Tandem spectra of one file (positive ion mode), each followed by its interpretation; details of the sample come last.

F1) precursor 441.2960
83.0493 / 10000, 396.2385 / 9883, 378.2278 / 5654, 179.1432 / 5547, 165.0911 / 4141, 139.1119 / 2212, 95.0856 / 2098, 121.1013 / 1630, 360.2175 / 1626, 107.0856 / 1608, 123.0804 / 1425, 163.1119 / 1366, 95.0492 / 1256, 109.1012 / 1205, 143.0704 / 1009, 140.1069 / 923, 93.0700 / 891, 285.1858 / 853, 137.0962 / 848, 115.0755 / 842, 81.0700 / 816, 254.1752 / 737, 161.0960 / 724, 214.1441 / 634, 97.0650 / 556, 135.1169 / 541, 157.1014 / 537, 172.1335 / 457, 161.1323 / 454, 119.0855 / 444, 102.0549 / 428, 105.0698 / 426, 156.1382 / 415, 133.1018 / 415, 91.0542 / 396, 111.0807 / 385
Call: Precursor loses C2H7N to 396.2385. Tentative formulas, best first: C23H41N2O6+ 0.82. Under C23H41N2O6+: fragments: 396.2385 C21H34NO6+, 378.2278 C21H32NO5+, 360.2175 C21H30NO4+, 254.1752 C14H24NO3+, 214.1441 C11H20NO3+, 179.1432 C12H19O+, 172.1335 C9H18NO2+, 165.0911 C10H13O2+, 163.1119 C11H15O+, 161.1323 C12H17+, 161.0960 C11H13O+, 157.1014 C12H13+, 156.1382 C9H18NO+, 143.0704 C7H11O3+, 140.1069 C8H14NO+, 139.1119 C9H15O+, 137.0962 C9H13O+, 135.1169 C10H15+, 133.1018 C10H13+, 123.0804 C8H11O+, 121.1013 C9H13+, 119.0855 C9H11+, 115.0755 C6H11O2+, 109.1012 C8H13+, 107.0856 C8H11+, 105.0698 C8H9+, 102.0549 C4H8NO2+, 97.0650 C6H9O+, 95.0856 C7H11+, 95.0492 C6H7O+, 93.0700 C7H9+, 83.0493 C5H7O+, 81.0700 C6H9+. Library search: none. It comes off at 8.2 min.

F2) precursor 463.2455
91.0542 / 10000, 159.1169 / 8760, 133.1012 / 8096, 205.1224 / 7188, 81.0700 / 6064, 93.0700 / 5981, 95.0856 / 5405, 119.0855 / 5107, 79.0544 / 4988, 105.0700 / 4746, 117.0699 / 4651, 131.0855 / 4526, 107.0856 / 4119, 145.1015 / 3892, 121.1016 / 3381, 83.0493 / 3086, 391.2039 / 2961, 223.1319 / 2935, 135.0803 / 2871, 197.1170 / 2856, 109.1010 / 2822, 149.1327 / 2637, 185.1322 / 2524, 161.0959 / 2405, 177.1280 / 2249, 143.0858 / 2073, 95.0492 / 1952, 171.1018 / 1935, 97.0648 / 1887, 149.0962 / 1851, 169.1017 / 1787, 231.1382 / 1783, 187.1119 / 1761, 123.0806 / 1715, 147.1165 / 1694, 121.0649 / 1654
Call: Tentative formulas, best first: C22H40O8P+ 0.75; C27H36NaO5+ 0.13. If right, neutral C22H39O8P, [M+H]+. Under C22H40O8P+: assigned ions: 391.2039 C22H32O4P+, 231.1382 C15H19O2+, 205.1224 C13H17O2+, 197.1170 C11H17O3+, 187.1119 C13H15O+, 185.1322 C14H17+, 177.1280 C12H17O+, 171.1018 C9H15O3+, 169.1017 C13H13+, 161.0959 C11H13O+, 159.1169 C12H15+, 149.1327 C11H17+, 149.0962 C10H13O+, 147.1165 C11H15+, 145.1015 C11H13+, 143.0858 C11H11+, 135.0803 C9H11O+, 133.1012 C10H13+, 131.0855 C10H11+, 123.0806 C8H11O+, 121.1016 C9H13+, 121.0649 C8H9O+, 119.0855 C9H11+, 117.0699 C9H9+, 109.1010 C8H13+, 107.0856 C8H11+, 105.0700 C8H9+, 97.0648 C6H9O+, 95.0856 C7H11+, 95.0492 C6H7O+, 93.0700 C7H9+, 91.0542 C7H7+, 83.0493 C5H7O+, 81.0700 C6H9+, 79.0544 C6H7+. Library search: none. It comes off at 8.6 min.

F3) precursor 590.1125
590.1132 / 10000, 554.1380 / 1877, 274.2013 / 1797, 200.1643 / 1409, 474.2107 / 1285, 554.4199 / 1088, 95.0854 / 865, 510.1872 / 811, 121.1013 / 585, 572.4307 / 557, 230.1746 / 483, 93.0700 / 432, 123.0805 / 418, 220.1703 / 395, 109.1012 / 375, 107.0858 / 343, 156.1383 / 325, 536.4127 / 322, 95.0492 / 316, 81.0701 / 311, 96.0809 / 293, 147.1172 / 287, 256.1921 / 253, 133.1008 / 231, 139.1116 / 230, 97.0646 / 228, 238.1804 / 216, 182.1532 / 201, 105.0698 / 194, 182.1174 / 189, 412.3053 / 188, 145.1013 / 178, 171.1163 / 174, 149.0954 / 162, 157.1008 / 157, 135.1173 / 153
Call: Small ions: 171.1163 C13H15+, 157.1008 C12H13+, 156.1383 C9H18NO+, 147.1172 C11H15+, 145.1013 C11H13+, 139.1116 C9H15O+, 135.1173 C10H15+, 133.1008 C10H13+, 123.0805 C8H11O+, 121.1013 C9H13+, 109.1012 C8H13+, 107.0858 C8H11+, 105.0698 C8H9+, 97.0646 C6H9O+, 96.0809 C6H10N+, 95.0854 C7H11+, 95.0492 C6H7O+, 93.0700 C7H9+, 81.0701 C6H9+. No confident formula. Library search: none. It comes off at 8.6 min.

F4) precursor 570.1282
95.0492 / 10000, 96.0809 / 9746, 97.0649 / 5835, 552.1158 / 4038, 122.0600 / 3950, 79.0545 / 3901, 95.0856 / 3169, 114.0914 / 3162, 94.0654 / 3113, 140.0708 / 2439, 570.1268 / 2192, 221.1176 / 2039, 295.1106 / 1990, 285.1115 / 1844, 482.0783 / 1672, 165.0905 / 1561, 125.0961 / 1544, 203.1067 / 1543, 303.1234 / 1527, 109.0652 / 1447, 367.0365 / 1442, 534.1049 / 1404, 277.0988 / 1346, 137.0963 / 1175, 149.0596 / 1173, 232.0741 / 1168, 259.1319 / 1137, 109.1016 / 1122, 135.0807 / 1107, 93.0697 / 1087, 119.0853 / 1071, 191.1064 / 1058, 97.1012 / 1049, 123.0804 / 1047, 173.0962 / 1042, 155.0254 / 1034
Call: Tentative formulas, best first: C18H29NNaO18+ 0.73; C24H28NO13S+ 0.14. If right, neutral C18H29NO18, [M+Na]+. Under C18H29NNaO18+: peaks explained: 552.1158 C18H27NNaO17+, 482.0783 C16H20NO16+, 367.0365 C8H15O16+, 303.1234 C17H19O5+, 285.1115 C17H17O4+, 221.1176 C13H17O3+, 203.1067 C13H15O2+, 191.1064 C12H15O2+, 173.0962 C12H13O+, 165.0905 C10H13O2+, 149.0596 C9H9O2+, 140.0708 C7H10NO2+, 137.0963 C9H13O+, 135.0807 C9H11O+, 125.0961 C8H13O+, 123.0804 C8H11O+, 122.0600 C7H8NO+, 119.0853 C9H11+, 114.0914 C6H12NO+, 109.1016 C8H13+, 109.0652 C7H9O+, 97.1012 C7H13+, 97.0649 C6H9O+, 96.0809 C6H10N+, 95.0856 C7H11+, 95.0492 C6H7O+, 94.0654 C6H8N+, 93.0697 C7H9+, 79.0545 C6H7+. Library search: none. It comes off at 8.6 min.

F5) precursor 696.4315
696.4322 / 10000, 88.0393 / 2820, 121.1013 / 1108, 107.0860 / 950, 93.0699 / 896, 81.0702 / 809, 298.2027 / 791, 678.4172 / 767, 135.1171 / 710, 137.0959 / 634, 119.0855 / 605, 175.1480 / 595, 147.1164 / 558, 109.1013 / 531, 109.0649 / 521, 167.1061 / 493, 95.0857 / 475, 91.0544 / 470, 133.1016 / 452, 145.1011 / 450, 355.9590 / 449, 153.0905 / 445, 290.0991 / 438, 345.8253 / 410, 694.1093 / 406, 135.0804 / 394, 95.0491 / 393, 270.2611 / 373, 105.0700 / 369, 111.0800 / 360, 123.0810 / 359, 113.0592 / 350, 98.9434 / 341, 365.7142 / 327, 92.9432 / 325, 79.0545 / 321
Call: Best ion formula, uncertain: C37H62NO11+. (p = 0.82). It comes off at 8.6 min.
Fragment ions: 79.0545: C6H7+; 81.0702: C6H9+; 88.0393: C3H6NO2+; 91.0544: C7H7+; 93.0699: C7H9+; 95.0491: C6H7O+; 95.0857: C7H11+; 105.0700: C8H9+; 107.0860: C8H11+; 109.0649: C7H9O+; 109.1013: C8H13+; 111.0800: C7H11O+; 113.0592: C6H9O2+; 119.0855: C9H11+; 121.1013: C9H13+; 123.0810: C8H11O+; 133.1016: C10H13+; 135.0804: C9H11O+; 135.1171: C10H15+; 137.0959: C9H13O+; 145.1011: C11H13+; 147.1164: C11H15+; 153.0905: C9H13O2+; 167.1061: C10H15O2+; 175.1480: C13H19+; 290.0991: C12H18O8+•; 696.4322: precursor

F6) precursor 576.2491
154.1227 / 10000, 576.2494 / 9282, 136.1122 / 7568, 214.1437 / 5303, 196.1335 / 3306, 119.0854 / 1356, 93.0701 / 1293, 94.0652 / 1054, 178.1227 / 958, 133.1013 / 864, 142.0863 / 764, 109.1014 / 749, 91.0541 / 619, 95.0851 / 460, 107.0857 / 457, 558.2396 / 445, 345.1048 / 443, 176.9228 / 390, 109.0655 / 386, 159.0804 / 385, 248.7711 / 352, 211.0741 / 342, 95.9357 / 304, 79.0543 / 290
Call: Tentative formulas, best first: C22H42NO16+ 0.65; C35H34N3O5+ 0.24; C33H39NO6P+ 0.11. If right, neutral C22H41NO16, [M+H]+. Under C22H42NO16+: fragment formulas: 558.2396 C22H40NO15+, 214.1437 C11H20NO3+, 196.1335 C11H18NO2+, 178.1227 C11H16NO+, 154.1227 C9H16NO+, 142.0863 C7H12NO2+, 136.1122 C9H14N+, 133.1013 C10H13+, 119.0854 C9H11+, 109.1014 C8H13+, 107.0857 C8H11+, 95.0851 C7H11+, 94.0652 C6H8N+, 93.0701 C7H9+, 91.0541 C7H7+. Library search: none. It comes off at 9.1 min.

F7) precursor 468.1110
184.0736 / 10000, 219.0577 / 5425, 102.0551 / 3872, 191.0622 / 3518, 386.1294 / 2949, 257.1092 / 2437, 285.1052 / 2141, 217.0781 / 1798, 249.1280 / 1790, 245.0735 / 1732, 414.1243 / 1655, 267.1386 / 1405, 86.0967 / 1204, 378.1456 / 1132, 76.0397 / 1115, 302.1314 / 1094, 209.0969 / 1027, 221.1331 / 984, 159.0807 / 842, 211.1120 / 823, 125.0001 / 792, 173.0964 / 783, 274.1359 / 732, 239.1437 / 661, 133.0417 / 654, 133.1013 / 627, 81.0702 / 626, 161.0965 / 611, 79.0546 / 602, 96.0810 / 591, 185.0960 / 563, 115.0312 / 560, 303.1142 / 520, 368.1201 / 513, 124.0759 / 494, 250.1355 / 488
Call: Likely calcium adduct ion: CaC18H26N3O7S+. (p = 0.52). It comes off at 9.6 min.

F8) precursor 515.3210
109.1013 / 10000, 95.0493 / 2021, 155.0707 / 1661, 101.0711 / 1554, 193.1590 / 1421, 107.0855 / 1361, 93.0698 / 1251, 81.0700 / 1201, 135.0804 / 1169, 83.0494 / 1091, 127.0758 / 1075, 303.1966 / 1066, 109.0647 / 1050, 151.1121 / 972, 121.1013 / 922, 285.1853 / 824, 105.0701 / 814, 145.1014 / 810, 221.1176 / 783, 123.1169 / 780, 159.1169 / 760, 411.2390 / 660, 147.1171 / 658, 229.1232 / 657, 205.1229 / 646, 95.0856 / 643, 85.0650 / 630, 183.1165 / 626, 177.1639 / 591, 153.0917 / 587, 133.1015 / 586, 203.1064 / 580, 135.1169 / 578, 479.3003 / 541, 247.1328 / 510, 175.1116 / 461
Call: Likely formula C27H46O9 ([M+H]+, ion C27H47O9+). This ion alone may not settle the call. (p = 0.76). It comes off at 9.7 min.
Fragment ions: 81.0700: C6H9+; 83.0494: C5H7O+; 85.0650: C5H9O+; 93.0698: C7H9+; 95.0493: C6H7O+; 95.0856: C7H11+; 105.0701: C8H9+; 107.0855: C8H11+; 109.0647: C7H9O+; 109.1013: C8H13+; 121.1013: C9H13+; 123.1169: C9H15+; 127.0758: C7H11O2+; 133.1015: C10H13+; 135.0804: C9H11O+; 135.1169: C10H15+; 145.1014: C11H13+; 147.1171: C11H15+; 151.1121: C10H15O+; 153.0917: C9H13O2+; 155.0707: C8H11O3+; 159.1169: C12H15+; 175.1116: C12H15O+; 177.1639: C13H21+; 183.1165: C14H15+; 193.1590: C13H21O+; 203.1064: C13H15O2+; 205.1229: C13H17O2+; 221.1176: C13H17O3+; 229.1232: C15H17O2+; 247.1328: C15H19O3+; 411.2390: C22H35O7+ loss of C5H12O2; 479.3003: C27H43O7+ loss of 2 H2O

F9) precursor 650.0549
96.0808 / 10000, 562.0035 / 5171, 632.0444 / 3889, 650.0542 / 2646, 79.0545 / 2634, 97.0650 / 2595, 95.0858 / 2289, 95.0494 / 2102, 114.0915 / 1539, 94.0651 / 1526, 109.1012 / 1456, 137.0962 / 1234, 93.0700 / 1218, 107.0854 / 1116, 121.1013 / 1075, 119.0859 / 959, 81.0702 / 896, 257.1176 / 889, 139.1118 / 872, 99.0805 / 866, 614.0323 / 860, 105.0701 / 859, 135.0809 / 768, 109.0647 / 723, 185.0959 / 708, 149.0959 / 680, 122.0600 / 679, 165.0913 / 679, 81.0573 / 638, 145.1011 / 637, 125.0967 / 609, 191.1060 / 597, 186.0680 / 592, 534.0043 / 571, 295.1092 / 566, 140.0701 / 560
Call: Best ion formula, uncertain: C31H17NNaO14+. It comes off at 9.7 min.

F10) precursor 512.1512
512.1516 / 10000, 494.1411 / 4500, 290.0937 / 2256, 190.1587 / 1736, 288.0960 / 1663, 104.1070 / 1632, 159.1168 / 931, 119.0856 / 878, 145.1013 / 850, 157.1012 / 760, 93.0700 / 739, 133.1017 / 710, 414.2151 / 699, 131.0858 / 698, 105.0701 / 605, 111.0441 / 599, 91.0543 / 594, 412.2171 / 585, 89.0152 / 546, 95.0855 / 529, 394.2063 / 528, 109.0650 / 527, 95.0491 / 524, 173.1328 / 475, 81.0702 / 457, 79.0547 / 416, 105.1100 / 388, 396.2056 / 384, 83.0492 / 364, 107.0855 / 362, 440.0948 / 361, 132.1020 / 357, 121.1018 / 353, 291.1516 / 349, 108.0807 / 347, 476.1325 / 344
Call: Precursor loses H2O to 494.1411. Small ions: 173.1328 C13H17+, 159.1168 C12H15+, 157.1012 C12H13+, 145.1013 C11H13+, 133.1017 C10H13+, 132.1020 C6H14NO2+, 131.0858 C10H11+, 121.1018 C9H13+, 119.0856 C9H11+, 111.0441 C6H7O2+, 109.0650 C7H9O+, 108.0807 C7H10N+, 107.0855 C8H11+, 105.0701 C8H9+, 104.1070 C5H14NO+, 95.0855 C7H11+, 95.0491 C6H7O+, 93.0700 C7H9+, 91.0543 C7H7+, 83.0492 C5H7O+, 81.0702 C6H9+, 79.0547 C6H7+. Tentative formulas, best first: C21H26N3O12+ 0.48. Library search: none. It comes off at 9.8 min.

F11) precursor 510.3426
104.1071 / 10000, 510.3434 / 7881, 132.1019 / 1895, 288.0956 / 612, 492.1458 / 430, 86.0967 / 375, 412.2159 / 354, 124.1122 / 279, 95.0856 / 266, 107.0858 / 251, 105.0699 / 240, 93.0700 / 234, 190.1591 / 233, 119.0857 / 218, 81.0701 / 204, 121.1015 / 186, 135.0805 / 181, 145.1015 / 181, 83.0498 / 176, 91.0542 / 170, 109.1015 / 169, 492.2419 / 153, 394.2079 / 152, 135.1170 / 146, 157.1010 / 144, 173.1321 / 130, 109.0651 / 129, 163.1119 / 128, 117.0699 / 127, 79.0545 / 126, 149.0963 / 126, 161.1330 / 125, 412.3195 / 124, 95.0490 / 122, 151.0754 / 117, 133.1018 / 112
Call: [M+H]+ of C28H47NO7; probably LDGCC 18:4, CCC=CCC=CCC=CCC=CCCCCC(=O)OCC(O)COC(OCC[N+](C)(C)C)C(=O)[O-] or a near isomer. (p = 0.73). It comes off at 9.8 min.
Fragment ions: 104.1071: C5H14NO+; 132.1019: C6H14NO2+; 510.3434: precursor

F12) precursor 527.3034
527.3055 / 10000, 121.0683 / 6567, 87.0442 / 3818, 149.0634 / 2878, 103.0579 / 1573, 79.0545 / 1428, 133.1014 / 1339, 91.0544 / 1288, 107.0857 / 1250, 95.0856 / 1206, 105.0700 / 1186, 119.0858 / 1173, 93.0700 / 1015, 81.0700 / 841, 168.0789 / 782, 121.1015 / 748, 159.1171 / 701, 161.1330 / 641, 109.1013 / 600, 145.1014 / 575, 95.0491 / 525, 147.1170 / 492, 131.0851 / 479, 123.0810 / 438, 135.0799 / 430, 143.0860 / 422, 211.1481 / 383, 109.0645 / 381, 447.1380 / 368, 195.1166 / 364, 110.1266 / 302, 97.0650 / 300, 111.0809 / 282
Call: Tentative formulas, best first: C28H47O7S+ 0.86. Under C28H47O7S+: main product ions: 211.1481 C16H19+, 195.1166 C15H15+, 161.1330 C12H17+, 159.1171 C12H15+, 149.0634 C6H13O2S+, 147.1170 C11H15+, 145.1014 C11H13+, 143.0860 C11H11+, 135.0799 C9H11O+, 133.1014 C10H13+, 131.0851 C10H11+, 123.0810 C8H11O+, 121.1015 C9H13+, 121.0683 C5H13OS+, 119.0858 C9H11+, 111.0809 C7H11O+, 109.1013 C8H13+, 109.0645 C7H9O+, 107.0857 C8H11+, 105.0700 C8H9+, 103.0579 C5H11S+, 97.0650 C6H9O+, 95.0856 C7H11+, 95.0491 C6H7O+, 93.0700 C7H9+, 91.0544 C7H7+, 87.0442 C4H7O2+, 81.0700 C6H9+, 79.0545 C6H7+. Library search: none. It comes off at 9.8 min.

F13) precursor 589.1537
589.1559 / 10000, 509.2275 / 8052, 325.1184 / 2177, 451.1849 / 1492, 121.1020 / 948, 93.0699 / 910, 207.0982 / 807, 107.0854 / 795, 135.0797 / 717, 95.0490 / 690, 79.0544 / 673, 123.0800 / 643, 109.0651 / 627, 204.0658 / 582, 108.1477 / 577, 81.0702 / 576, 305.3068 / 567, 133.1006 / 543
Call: Small ions: 123.0800 C8H11O+, 109.0651 C7H9O+, 107.0854 C8H11+, 95.0490 C6H7O+, 93.0699 C7H9+, 81.0702 C6H9+, 79.0544 C6H7+. No confident formula. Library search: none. It comes off at 9.9 min.

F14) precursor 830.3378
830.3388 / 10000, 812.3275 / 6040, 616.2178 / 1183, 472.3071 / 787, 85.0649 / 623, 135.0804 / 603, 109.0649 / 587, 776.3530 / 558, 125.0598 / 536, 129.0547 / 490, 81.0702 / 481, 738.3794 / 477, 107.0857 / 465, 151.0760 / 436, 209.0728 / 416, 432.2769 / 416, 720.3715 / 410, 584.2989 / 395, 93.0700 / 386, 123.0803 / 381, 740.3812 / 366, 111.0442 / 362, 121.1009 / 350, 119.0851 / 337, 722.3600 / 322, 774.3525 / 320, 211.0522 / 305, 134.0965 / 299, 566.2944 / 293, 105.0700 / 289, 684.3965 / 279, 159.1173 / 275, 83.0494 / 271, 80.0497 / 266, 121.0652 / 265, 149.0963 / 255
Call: Precursor loses H2O to 812.3275. Small ions: 135.0804 C9H11O+, 129.0547 C6H9O3+, 125.0598 C7H9O2+, 123.0803 C8H11O+, 121.1009 C9H13+, 119.0851 C9H11+, 111.0442 C6H7O2+, 109.0649 C7H9O+, 107.0857 C8H11+, 93.0700 C7H9+, 85.0649 C5H9O+, 81.0702 C6H9+. No confident formula. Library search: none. It comes off at 10.0 min.

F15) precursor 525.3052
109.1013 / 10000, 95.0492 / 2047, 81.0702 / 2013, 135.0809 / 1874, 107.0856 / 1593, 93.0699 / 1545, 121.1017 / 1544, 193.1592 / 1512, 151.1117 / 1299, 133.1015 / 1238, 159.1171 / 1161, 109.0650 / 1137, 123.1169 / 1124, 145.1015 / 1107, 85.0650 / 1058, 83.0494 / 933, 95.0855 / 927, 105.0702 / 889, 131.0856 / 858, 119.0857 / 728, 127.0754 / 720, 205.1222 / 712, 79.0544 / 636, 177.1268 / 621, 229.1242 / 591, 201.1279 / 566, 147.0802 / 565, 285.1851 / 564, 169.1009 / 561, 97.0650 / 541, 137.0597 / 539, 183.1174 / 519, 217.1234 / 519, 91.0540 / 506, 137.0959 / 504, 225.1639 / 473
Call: Best ion formula, uncertain: C28H45O9+. (p = 0.84). It comes off at 10.1 min.
Fragment ions: 79.0544: C6H7+; 81.0702: C6H9+; 83.0494: C5H7O+; 85.0650: C5H9O+; 91.0540: C7H7+; 93.0699: C7H9+; 95.0492: C6H7O+; 95.0855: C7H11+; 97.0650: C6H9O+; 105.0702: C8H9+; 107.0856: C8H11+; 109.0650: C7H9O+; 109.1013: C8H13+; 119.0857: C9H11+; 121.1017: C9H13+; 123.1169: C9H15+; 127.0754: C7H11O2+; 131.0856: C10H11+; 133.1015: C10H13+; 135.0809: C9H11O+; 137.0597: C8H9O2+; 137.0959: C9H13O+; 145.1015: C11H13+; 147.0802: C10H11O+; 151.1117: C10H15O+; 159.1171: C12H15+; 169.1009: C13H13+; 177.1268: C12H17O+; 183.1174: C14H15+; 193.1592: C13H21O+; 201.1279: C14H17O+; 205.1222: C13H17O2+; 217.1234: C14H17O2+; 225.1639: C17H21+; 285.1851: C19H25O2+

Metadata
Source given for the study: environmental samples
Instrument: Q Exactive
Study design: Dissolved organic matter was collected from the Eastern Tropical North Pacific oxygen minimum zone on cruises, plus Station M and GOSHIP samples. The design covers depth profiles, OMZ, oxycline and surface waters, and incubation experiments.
Extract: solid phase extraction (PPL), methanol
Method: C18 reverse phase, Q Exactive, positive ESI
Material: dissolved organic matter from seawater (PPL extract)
Project: Lab ETNP 2017 and 2018
Tags: DOM, marine metabolomes
